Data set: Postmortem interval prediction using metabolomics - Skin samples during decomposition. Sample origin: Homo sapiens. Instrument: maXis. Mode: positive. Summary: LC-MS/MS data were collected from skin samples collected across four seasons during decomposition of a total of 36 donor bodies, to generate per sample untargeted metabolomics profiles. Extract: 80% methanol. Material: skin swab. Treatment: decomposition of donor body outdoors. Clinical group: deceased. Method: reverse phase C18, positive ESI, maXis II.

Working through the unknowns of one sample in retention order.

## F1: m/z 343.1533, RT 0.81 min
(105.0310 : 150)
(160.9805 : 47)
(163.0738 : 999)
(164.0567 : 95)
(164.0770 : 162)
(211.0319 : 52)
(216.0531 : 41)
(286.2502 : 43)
Ion C20H23O5+, likely [M+H]+ of C20H22O5; structure open. A better scan would help confirm this. (p = 0.79).
Possible structures for C20H22O5 [M+H]+ (probability): Di(propylene glycol) dibenzoate, CC(COCC(C)OC(=O)c1ccccc1)OC(=O)c1ccccc1, p=0.22; none of these, p=0.78
Peaks: 163.0738 C10H11O2+

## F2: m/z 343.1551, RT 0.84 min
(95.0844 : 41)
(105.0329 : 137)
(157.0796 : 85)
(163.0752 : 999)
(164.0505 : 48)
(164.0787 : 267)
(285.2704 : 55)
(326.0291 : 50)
Likely Di(propylene glycol) dibenzoate, CC(COCC(C)OC(=O)c1ccccc1)OC(=O)c1ccccc1 or a close isomer (C20H22O5, [M+H]+). A better scan would help confirm this. (p = 0.79).
Possible structures for C20H22O5 [M+H]+ (probability): Di(propylene glycol) dibenzoate, CC(COCC(C)OC(=O)c1ccccc1)OC(=O)c1ccccc1, p=0.39; 2-(2-benzoyloxypropoxy)propyl benzoate, CC(COC(=O)c1ccccc1)OCC(C)OC(=O)c1ccccc1, p=0.09; 3-(3-benzoyloxypropoxy)propyl benzoate, O=C(OCCCOCCCOC(=O)c1ccccc1)c1ccccc1, p=0.08; 2-(1-benzoyloxypropan-2-yloxy)propyl benzoate, CC(COC(=O)c1ccccc1)OC(C)COC(=O)c1ccccc1, p=0.07; none of these, p=0.37
Peaks: 163.0752 C10H11O2+; 105.0329 C7H5O+; 95.0844 C7H11+

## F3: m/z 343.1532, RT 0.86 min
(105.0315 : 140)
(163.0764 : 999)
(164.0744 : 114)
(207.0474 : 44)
Tentatively Di(propylene glycol) dibenzoate, CC(COCC(C)OC(=O)c1ccccc1)OC(=O)c1ccccc1 (C20H22O5, [M+H]+). A better scan would help confirm this. (p = 0.53).
Possible structures for C20H22O5 [M+H]+ (probability): Di(propylene glycol) dibenzoate, CC(COCC(C)OC(=O)c1ccccc1)OC(=O)c1ccccc1, p=0.53; 2-(2-benzoyloxypropoxy)propyl benzoate, CC(COC(=O)c1ccccc1)OCC(C)OC(=O)c1ccccc1, p=0.10; 3-(3-benzoyloxypropoxy)propyl benzoate, O=C(OCCCOCCCOC(=O)c1ccccc1)c1ccccc1, p=0.09; 3-(2-benzoyloxypropoxy)propyl benzoate, CC(COCCCOC(=O)c1ccccc1)OC(=O)c1ccccc1, p=0.05; none of these, p=0.23
Peaks: 163.0764 C10H11O2+

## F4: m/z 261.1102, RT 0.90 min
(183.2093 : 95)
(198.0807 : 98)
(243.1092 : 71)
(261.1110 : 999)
Ion formula probably C15H17O4+. A better scan would help confirm this.

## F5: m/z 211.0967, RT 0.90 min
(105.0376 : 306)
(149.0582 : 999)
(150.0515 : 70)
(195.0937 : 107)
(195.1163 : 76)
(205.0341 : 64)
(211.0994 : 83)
[M+H]+ of C11H14O4, probably 2-(2-Hydroxyethoxy)ethyl benzoate, O=C(OCCOCCO)c1ccccc1. A better scan would help confirm this. (p = 0.74).
Possible structures for C11H14O4 [M+H]+ (probability): 2-(2-Hydroxyethoxy)ethyl benzoate, O=C(OCCOCCO)c1ccccc1, p=0.74; none of these, p=0.26
Peaks: 149.0582 C9H9O2+ (loss of C2H6O2)

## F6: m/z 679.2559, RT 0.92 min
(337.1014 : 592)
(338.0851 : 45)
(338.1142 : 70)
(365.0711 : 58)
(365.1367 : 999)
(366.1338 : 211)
Candidate ion formulas, none certain: C33H43O15+, score 0.44; C31H44NaO15+, score 0.12. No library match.

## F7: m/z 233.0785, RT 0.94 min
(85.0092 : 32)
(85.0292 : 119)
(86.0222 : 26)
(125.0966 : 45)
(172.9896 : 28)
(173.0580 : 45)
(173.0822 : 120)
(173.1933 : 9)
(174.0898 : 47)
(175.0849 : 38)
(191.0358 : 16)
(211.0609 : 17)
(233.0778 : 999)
Ion C11H14NaO4+, likely [M+Na]+ of C11H14O4; structure open. This ion alone may not settle the call. (p = 0.79).
Peaks: 233.0778 precursor; 173.0822 C8H13O4+ (loss of C3HNa); 173.0580 C9H10NaO2+ (loss of C2H4O2); 125.0966 C8H13O+; 85.0292 C4H5O2+

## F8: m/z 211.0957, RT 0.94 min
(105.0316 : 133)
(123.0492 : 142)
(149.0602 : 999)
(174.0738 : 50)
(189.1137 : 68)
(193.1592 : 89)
[M+H]+ of C11H14O4, probably 2-(2-Hydroxyethoxy)ethyl benzoate, O=C(OCCOCCO)c1ccccc1. Likely class: Benzene and substituted derivatives. A better scan would help confirm this. (p = 0.74).
Possible structures for C11H14O4 [M+H]+ (probability): 2-(2-Hydroxyethoxy)ethyl benzoate, O=C(OCCOCCO)c1ccccc1, p=0.74; none of these, p=0.26
Peaks: 149.0602 C9H9O2+ (loss of C2H6O2)

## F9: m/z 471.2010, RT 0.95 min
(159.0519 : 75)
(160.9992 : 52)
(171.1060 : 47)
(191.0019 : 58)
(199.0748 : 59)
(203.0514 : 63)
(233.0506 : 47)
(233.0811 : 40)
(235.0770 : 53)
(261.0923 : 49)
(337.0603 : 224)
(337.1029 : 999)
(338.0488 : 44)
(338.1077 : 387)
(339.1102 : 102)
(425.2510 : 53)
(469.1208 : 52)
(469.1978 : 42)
Ion C24H32NaO8+, likely [M+Na]+ of C24H32O8; structure open. A better scan would help confirm this. (p = 0.71).
Peaks: 337.1029 C18H18NaO5+; 261.0923 C9H18NaO7+

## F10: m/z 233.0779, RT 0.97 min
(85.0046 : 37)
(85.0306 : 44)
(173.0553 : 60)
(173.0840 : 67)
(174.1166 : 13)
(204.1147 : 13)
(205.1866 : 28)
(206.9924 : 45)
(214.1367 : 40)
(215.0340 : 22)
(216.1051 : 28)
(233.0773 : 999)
Ion formula probably C11H14NaO4+. This ion alone may not settle the call.

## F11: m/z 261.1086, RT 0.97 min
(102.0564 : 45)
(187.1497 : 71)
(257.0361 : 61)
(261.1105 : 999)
Ion formula probably C15H17O4+. A better scan would help confirm this.

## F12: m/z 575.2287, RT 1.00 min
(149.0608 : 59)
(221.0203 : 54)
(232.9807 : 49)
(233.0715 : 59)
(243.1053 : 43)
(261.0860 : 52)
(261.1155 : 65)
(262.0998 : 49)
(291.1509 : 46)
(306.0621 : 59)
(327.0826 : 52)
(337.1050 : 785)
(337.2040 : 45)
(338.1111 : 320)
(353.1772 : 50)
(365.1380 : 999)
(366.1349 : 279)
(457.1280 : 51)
Ion C31H36NaO9+, likely [M+Na]+ of C31H36O9; structure open. A better scan would help confirm this. (p = 0.74).
Peaks: 457.1280 C25H22NaO7+; 337.2040 C19H29O5+; 327.0826 C16H16NaO6+; 261.0860 C16H14NaO2+; 243.1053 C8H19O8+; 149.0608 C9H9O2+

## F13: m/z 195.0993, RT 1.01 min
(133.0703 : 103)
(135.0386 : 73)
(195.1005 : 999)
Ion formula probably C11H15O3+. A better scan would help confirm this.

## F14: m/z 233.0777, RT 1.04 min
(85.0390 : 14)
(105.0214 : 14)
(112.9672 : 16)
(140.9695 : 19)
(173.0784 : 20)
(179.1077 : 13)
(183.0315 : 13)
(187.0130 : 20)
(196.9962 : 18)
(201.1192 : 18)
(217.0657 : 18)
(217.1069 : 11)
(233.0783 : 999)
Ion formula probably C11H14NaO4+. This ion alone may not settle the call.

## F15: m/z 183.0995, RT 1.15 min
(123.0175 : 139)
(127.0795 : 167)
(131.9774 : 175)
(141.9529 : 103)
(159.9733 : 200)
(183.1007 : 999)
Ion formula probably C10H15O3+. A better scan would help confirm this.

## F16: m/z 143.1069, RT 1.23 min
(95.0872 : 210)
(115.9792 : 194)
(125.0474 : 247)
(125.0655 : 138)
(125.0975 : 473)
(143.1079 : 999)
Ion C8H15O2+, likely [M+H]+ of C8H14O2; structure open. (p = 0.86).
Possible structures for C8H14O2 [M+H]+ (probability): CCCC1CCCC(=O)O1, p=0.35; 2-oxabicyclo[3.3.1]nonan-5-ol, OC12CCCC(C1)OCC2, p=0.12; 1,4-dimethyl-2,6-dioxabicyclo[3.2.1]octane, CC1COC2(C)COC1C2, p=0.08; none of these, p=0.45
Peaks: 143.1079 precursor; 125.0975 C8H13O+ (loss of H2O); 95.0872 C7H11+ (loss of CH4O2)

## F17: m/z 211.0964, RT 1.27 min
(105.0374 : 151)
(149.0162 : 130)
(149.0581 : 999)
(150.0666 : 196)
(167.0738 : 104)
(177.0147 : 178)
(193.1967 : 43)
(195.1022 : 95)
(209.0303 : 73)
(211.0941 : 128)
[M+H]+ of C11H14O4, probably 2-(2-Hydroxyethoxy)ethyl benzoate, O=C(OCCOCCO)c1ccccc1. A better scan would help confirm this. (p = 0.76).
Possible structures for C11H14O4 [M+H]+ (probability): 2-(2-Hydroxyethoxy)ethyl benzoate, O=C(OCCOCCO)c1ccccc1, p=0.76; none of these, p=0.24
Peaks: 211.0941 precursor; 149.0581 C9H9O2+ (loss of C2H6O2)

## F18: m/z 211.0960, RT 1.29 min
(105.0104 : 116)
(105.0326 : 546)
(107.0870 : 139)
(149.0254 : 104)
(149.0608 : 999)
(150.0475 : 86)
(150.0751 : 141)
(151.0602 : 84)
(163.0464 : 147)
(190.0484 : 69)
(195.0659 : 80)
Ion C11H15O4+, likely [M+H]+ of C11H14O4; structure open. (p = 0.81).
Possible structures for C11H14O4 [M+H]+ (probability): 2-(2-Hydroxyethoxy)ethyl benzoate, O=C(OCCOCCO)c1ccccc1, p=0.46; 2-(methoxymethoxy)ethyl benzoate, COCOCCOC(=O)c1ccccc1, p=0.20; none of these, p=0.34
Peaks: 195.0659 C10H11O4+ (loss of CH4); 149.0608 C9H9O2+ (loss of C2H6O2); 107.0870 C8H11+; 105.0326 C7H5O+

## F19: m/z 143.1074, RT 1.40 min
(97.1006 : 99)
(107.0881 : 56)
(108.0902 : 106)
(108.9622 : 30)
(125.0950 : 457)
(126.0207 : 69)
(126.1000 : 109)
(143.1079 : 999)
Ion C8H15O2+, likely [M+H]+ of C8H14O2; structure open. A better scan would help confirm this. (p = 0.91).
Possible structures for C8H14O2 [M+H]+ (probability): gamma-Octanolactone, CCCCC1CCC(=O)O1, p=0.09; 3,6-Octanedione, CCC(=O)CCC(=O)CC, p=0.04; 6-methylheptane-2,5-dione, CC(=O)CCC(=O)C(C)C, p=0.03; 3-methylheptane-2,6-dione, CC(=O)CCC(C)C(C)=O, p=0.03; 2,5-Octanedione, CCCC(=O)CCC(C)=O, p=0.03; none of these, p=0.78
Peaks: 143.1079 precursor; 125.0950 C8H13O+ (loss of H2O); 97.1006 C7H13+ (loss of CH2O2)

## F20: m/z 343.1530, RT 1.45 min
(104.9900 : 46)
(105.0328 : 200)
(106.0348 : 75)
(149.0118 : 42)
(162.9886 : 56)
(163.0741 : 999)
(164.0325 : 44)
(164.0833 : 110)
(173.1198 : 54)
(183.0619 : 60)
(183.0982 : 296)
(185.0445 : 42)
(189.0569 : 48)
Tentatively Di(propylene glycol) dibenzoate, CC(COCC(C)OC(=O)c1ccccc1)OC(=O)c1ccccc1 (C20H22O5, [M+H]+). Likely class: Benzene and substituted derivatives. (p = 0.55).
Possible structures for C20H22O5 [M+H]+ (probability): Di(propylene glycol) dibenzoate, CC(COCC(C)OC(=O)c1ccccc1)OC(=O)c1ccccc1, p=0.55; 2-(2-benzoyloxypropoxy)propyl benzoate, CC(COC(=O)c1ccccc1)OCC(C)OC(=O)c1ccccc1, p=0.20; 3-(3-benzoyloxypropoxy)propyl benzoate, O=C(OCCCOCCCOC(=O)c1ccccc1)c1ccccc1, p=0.06; 2-(1-benzoyloxypropan-2-yloxy)propyl benzoate, CC(COC(=O)c1ccccc1)OC(C)COC(=O)c1ccccc1, p=0.06; none of these, p=0.13
Peaks: 185.0445 C8H9O5+; 163.0741 C10H11O2+; 105.0328 C7H5O+

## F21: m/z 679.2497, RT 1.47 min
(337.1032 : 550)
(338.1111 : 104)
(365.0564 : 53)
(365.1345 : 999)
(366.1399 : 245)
Ion formula probably C35H35N8O5S+. A better scan would help confirm this. (p = 0.62).
Possible structures for C35H34N8O5S [M+H]+ (probability): [C-]#[N+]C(=Cc1cc2c(s1)-c1ccc(N(C)CCOC(=O)NCc3ccc(COc4nc(N)nc5nc[nH]c45)cc3)cc1C2(C)C)C(=O)OC, p=0.16; COC(=O)C(C#N)=Cc1cc2c(s1)-c1ccc(N(C)CCOC(=O)NCc3ccc(COc4nc(N)nc5nc[nH]c45)cc3)cc1C2(C)C, p=0.07; none of these, p=0.77

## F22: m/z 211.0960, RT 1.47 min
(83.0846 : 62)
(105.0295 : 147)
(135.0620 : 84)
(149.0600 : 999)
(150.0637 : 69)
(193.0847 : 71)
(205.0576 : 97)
[M+H]+ of C11H14O4, probably 2-(2-Hydroxyethoxy)ethyl benzoate, O=C(OCCOCCO)c1ccccc1. Likely class: Benzene and substituted derivatives. (p = 0.73).
Possible structures for C11H14O4 [M+H]+ (probability): 2-(2-Hydroxyethoxy)ethyl benzoate, O=C(OCCOCCO)c1ccccc1, p=0.73; none of these, p=0.27
Peaks: 193.0847 C11H13O3+ (loss of H2O); 149.0600 C9H9O2+ (loss of C2H6O2); 83.0846 C6H11+

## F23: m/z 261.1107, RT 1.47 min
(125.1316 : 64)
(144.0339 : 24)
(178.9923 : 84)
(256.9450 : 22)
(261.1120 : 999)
Ion formula probably C15H17O4+. A better scan would help confirm this.

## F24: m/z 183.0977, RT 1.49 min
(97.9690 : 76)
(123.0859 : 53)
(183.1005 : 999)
Likely inorganic or metal-containing ion. A better scan would help confirm this. (p = 0.75)

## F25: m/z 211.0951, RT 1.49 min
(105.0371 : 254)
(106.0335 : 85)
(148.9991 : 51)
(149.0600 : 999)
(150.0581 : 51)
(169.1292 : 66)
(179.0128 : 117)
[M+H]+ of C11H14O4, probably 2-(2-Hydroxyethoxy)ethyl benzoate, O=C(OCCOCCO)c1ccccc1. A better scan would help confirm this. (p = 0.77).
Possible structures for C11H14O4 [M+H]+ (probability): 2-(2-Hydroxyethoxy)ethyl benzoate, O=C(OCCOCCO)c1ccccc1, p=0.77; none of these, p=0.23
Peaks: 149.0600 C9H9O2+ (loss of C2H6O2)
